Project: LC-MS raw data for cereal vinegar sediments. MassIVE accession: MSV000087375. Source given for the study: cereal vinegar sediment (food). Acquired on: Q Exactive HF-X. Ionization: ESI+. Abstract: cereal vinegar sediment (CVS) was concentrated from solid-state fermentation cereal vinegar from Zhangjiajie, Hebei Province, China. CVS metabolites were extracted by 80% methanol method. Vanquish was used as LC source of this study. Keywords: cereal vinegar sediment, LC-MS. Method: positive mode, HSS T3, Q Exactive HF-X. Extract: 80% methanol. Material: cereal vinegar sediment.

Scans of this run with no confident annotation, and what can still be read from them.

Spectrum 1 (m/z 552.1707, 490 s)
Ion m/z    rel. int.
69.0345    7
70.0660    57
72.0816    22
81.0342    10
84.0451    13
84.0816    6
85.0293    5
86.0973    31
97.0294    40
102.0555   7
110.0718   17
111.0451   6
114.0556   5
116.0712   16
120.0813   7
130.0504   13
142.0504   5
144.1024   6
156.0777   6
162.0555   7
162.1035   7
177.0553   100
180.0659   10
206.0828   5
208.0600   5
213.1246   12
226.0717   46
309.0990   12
Fragment formulas: 226.0717 C10H12NO5+, 177.0553 C10H9O3+, 97.0294 C5H5O2+, 70.0660 C4H8N+. Best ion formula, uncertain: C25H30NO13+. Confidence 0.84.

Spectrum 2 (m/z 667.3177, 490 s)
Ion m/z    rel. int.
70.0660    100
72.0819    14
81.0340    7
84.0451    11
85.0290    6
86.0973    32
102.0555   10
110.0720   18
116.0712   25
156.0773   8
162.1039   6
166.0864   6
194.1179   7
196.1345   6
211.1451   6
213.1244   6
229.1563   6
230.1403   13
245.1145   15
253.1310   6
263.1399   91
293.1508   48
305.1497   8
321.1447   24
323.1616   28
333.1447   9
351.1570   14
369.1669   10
Low-mass fragments fit 116.0712 C5H10NO2+, 86.0973 C5H12N+, 70.0660 C4H8N+.

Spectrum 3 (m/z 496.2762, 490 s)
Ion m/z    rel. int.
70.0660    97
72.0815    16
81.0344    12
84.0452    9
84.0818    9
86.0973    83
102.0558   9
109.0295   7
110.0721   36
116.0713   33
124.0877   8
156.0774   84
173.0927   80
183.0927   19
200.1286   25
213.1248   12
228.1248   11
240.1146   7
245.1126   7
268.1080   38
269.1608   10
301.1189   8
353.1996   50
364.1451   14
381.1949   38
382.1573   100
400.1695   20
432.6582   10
Best ion formula, uncertain: C23H38N5O7+. This ion alone may not settle the call. Confidence 0.66.

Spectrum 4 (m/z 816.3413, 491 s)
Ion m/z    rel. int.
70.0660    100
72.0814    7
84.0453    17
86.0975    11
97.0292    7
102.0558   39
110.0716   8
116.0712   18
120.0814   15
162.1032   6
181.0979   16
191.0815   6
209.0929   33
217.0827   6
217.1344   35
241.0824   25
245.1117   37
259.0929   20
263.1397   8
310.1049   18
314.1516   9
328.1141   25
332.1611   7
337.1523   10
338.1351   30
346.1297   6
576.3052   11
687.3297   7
Low-mass fragments fit 116.0712 C5H10NO2+, 102.0558 C4H8NO2+, 70.0660 C4H8N+.

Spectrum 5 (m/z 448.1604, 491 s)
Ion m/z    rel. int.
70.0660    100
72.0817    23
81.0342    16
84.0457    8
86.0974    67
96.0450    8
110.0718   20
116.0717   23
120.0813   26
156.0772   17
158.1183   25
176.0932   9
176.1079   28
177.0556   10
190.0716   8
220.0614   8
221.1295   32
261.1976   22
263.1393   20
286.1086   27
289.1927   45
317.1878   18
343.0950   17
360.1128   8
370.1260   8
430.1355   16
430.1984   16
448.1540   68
Losses from the precursor: C6H10O5 to 286.1086. Low-mass fragments fit 120.0813 C8H10N+, 86.0974 C5H12N+, 70.0660 C4H8N+.

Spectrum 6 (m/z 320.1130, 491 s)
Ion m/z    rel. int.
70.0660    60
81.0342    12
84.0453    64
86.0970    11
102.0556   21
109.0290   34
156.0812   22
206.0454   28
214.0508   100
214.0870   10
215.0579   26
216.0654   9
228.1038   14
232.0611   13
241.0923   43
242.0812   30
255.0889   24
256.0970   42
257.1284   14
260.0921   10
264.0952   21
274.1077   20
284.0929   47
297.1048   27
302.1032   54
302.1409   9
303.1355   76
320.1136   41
Losses from the precursor: H2O to 302.1032, 2 H2O to 284.0929. Ion C16H18NO6+, likely [M+H]+ of C16H17NO6; structure open. Confidence 0.83.

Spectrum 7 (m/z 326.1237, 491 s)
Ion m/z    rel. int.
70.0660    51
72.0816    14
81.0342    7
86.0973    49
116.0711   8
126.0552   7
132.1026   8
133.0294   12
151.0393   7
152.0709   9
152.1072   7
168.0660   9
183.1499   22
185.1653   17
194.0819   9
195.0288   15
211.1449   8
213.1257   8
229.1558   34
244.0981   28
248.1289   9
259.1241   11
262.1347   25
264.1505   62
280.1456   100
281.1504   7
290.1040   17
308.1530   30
Probably not a sample metabolite as such: calcium adduct ion, CaC10H23N4O4Na+. Confidence 0.52.

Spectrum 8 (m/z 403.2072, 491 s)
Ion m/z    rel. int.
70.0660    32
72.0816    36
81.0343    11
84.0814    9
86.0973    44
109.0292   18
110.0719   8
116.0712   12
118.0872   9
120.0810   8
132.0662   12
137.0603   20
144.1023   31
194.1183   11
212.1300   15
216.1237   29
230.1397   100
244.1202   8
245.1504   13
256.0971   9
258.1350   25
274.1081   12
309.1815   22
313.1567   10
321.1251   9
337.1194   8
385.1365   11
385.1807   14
Low-mass fragments fit 86.0973 C5H12N+, 72.0816 C4H10N+, 70.0660 C4H8N+. Ranked ion formulas (unconfirmed): C18H31N2O8+ (score 0.51, explains 92%).

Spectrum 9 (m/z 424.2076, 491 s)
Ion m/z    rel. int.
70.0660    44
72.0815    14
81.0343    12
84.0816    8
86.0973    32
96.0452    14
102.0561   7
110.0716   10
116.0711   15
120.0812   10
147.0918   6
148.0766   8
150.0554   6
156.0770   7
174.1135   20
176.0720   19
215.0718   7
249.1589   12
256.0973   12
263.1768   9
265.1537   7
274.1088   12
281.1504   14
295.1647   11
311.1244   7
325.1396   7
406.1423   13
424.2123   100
Low-mass fragments fit 174.1135 C8H16NO3+, 86.0973 C5H12N+, 70.0660 C4H8N+. Ranked ion formulas (unconfirmed): C20H30N3O7+ (score 0.41, explains 90%).

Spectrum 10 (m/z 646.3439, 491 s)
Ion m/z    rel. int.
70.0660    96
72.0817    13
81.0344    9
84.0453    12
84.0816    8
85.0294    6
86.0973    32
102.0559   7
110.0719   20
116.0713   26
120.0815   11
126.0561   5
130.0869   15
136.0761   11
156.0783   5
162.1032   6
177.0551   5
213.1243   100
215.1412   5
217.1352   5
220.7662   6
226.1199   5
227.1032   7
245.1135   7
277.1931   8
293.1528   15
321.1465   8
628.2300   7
Ion C32H48N5O9+, likely [M+H]+ of C32H47N5O9; structure open. Confidence 0.85.

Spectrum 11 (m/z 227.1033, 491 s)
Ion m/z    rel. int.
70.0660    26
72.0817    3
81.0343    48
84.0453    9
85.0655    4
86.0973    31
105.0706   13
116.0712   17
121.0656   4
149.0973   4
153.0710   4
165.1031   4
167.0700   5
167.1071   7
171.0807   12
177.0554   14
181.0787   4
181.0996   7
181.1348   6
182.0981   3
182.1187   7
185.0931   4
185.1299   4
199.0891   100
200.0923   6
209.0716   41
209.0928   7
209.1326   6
Best ion formula, uncertain: C10H15N2O4+. This ion alone may not settle the call.

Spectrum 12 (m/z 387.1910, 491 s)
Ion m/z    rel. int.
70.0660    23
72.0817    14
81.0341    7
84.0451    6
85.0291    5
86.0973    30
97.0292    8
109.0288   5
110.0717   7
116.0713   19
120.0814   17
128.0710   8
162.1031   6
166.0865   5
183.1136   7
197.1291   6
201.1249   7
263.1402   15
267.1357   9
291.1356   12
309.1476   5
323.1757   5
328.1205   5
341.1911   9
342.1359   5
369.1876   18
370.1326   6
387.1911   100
Losses from the precursor: C2H7N to 342.1359, CH2O2 + H2O to 323.1757. Low-mass fragments fit 116.0713 C5H10NO2+, 86.0973 C5H12N+, 70.0660 C4H8N+. Ranked ion formulas (unconfirmed): C21H27N2O5+ (score 0.54, explains 78%). If right, neutral C21H26N2O5, [M+H]+.

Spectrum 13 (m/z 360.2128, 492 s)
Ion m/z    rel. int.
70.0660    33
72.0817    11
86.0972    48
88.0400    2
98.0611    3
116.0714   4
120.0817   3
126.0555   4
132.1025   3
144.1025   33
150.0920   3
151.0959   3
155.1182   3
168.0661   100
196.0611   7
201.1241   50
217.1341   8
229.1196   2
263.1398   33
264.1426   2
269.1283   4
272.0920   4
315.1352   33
Best ion formula, uncertain: C16H30N3O6+. Confidence 0.57.
Possible structures for C16H29N3O6 [M+H]+ (probability): Leu-Asp-Leu, CC(C)CC(N)C(=O)NC(CC(=O)O)C(=O)NC(CC(C)C)C(=O)O, p=19% | Leu-Asp-Ile, CCC(C)C(NC(=O)C(CC(=O)O)NC(=O)C(N)CC(C)C)C(=O)O, p=8% | Ile-Asp-Ile, CCC(C)C(N)C(=O)NC(CC(=O)O)C(=O)NC(C(=O)O)C(C)CC, p=5% | Ile-Asp-Leu, CCC(C)C(N)C(=O)NC(CC(=O)O)C(=O)NC(CC(C)C)C(=O)O, p=3% | something else, p=65%

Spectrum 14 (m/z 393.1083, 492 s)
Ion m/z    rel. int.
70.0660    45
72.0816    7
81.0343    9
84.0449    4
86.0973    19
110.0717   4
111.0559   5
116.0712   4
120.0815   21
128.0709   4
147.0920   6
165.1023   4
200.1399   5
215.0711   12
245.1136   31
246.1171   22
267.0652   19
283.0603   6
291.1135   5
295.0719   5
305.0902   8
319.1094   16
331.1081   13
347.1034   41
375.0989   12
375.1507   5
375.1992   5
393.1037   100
Losses from the precursor: H2O to 375.0989, CH2O2 to 347.1034, C2H2O3 to 319.1094. Low-mass fragments fit 120.0815 C8H10N+, 86.0973 C5H12N+, 70.0660 C4H8N+. Ranked ion formulas (unconfirmed): C19H19F2N2O3S+ (score 0.33, explains 97%).

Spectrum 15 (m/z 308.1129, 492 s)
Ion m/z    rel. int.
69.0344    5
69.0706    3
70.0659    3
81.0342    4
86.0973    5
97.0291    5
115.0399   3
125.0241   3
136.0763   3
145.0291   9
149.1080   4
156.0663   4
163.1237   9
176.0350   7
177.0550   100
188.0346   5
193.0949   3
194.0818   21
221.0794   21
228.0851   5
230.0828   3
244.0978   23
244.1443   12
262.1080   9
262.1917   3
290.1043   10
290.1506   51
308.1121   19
Losses from the precursor: CH2O2 + H2O to 244.0978. Ion C15H18NO6+, likely [M+H]+ of C15H17NO6; structure open. Confidence 0.83.

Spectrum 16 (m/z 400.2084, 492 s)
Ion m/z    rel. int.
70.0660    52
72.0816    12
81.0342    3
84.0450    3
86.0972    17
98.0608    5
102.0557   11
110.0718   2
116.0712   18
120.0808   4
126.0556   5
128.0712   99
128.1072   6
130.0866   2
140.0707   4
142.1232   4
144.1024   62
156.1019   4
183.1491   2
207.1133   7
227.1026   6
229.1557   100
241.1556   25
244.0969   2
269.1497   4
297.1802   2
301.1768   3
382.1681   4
Low-mass fragments fit 144.1024 C7H14NO2+, 128.0712 C6H10NO2+, 70.0660 C4H8N+. Ranked ion formulas (unconfirmed): C18H30N3O7+ (score 0.11, explains 90%).

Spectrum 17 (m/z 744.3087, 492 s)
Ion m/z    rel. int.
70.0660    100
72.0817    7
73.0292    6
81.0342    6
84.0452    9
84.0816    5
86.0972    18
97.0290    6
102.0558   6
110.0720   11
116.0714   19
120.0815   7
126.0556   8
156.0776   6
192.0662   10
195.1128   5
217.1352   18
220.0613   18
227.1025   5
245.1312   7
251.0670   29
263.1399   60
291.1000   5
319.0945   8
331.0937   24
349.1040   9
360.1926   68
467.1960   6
Low-mass fragments fit 116.0714 C5H10NO2+, 86.0972 C5H12N+, 70.0660 C4H8N+.

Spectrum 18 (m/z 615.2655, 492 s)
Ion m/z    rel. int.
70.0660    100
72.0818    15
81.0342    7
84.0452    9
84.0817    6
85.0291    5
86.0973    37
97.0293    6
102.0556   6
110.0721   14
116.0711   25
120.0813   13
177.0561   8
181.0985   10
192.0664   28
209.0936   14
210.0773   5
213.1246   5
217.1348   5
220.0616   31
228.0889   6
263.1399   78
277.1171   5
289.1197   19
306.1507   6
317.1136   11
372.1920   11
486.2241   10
Losses from the precursor: C5H7NO3 to 486.2241. Low-mass fragments fit 116.0711 C5H10NO2+, 86.0973 C5H12N+, 70.0660 C4H8N+.

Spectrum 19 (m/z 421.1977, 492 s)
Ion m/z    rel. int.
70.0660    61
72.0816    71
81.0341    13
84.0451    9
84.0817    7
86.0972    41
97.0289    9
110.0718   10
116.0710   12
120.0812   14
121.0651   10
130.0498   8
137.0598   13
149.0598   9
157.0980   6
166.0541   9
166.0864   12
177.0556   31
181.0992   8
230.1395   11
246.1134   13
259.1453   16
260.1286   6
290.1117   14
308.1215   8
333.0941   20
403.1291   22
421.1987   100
Losses from the precursor: C6H10O5 to 259.1453. Low-mass fragments fit 86.0972 C5H12N+, 72.0816 C4H10N+, 70.0660 C4H8N+. Ranked ion formulas (unconfirmed): C21H29N2O7+ (score 0.15, explains 82%).
